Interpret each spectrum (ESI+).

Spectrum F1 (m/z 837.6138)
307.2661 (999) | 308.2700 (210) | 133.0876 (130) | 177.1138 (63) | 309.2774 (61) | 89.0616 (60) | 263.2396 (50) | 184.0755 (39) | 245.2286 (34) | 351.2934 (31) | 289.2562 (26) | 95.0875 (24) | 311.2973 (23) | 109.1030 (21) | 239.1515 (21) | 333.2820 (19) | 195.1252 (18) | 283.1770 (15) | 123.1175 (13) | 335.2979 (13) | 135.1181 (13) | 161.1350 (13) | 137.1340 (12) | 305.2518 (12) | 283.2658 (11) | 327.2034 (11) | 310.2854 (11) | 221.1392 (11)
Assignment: Ion formula probably C47H86N2O8P+. This ion alone may not settle the call. Estimated probability 0.55. RT 9.5 min.

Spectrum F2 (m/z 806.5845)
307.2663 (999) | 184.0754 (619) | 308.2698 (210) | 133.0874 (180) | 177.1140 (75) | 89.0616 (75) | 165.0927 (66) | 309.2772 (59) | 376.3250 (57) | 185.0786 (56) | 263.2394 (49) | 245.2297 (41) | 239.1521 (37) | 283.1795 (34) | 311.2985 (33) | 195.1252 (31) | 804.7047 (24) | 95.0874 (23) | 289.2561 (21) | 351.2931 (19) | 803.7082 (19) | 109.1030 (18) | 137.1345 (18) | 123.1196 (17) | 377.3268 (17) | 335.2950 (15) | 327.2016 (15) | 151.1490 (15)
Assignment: Ion formula probably C45H86KNO6P+. This ion alone may not settle the call. Estimated probability 0.60. RT 9.9 min.
Peaks:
184.0754 C12H10NO+
165.0927 C10H13O2+

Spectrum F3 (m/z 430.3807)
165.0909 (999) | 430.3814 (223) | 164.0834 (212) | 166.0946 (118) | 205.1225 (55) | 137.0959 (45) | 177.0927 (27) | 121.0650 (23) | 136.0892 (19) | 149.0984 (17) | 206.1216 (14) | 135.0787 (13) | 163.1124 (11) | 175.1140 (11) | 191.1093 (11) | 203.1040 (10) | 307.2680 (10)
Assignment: Tentative formulas, best first: C27H48N3O+ (score 0.17, explains 68%); C25H53NO2P+ (score 0.11, explains 72%). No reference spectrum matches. RT 13.3 min.

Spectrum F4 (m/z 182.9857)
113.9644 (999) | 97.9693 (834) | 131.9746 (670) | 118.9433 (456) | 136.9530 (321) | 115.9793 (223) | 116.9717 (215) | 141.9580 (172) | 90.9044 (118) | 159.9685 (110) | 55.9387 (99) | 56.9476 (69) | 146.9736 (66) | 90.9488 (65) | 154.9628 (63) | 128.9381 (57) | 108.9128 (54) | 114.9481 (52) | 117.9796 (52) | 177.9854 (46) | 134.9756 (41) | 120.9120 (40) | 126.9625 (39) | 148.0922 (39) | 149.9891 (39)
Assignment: Likely inorganic or metal-containing ion. Estimated probability 0.80. RT 13.4 min.

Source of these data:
Source given for the study: food metagenome
MS platform: maXis
Preparation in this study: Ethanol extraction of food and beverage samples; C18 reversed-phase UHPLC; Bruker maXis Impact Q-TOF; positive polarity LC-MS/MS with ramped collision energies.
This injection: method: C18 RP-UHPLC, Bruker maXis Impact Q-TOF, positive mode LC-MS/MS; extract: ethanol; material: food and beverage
Data set: Global Foodomics dataset 3500
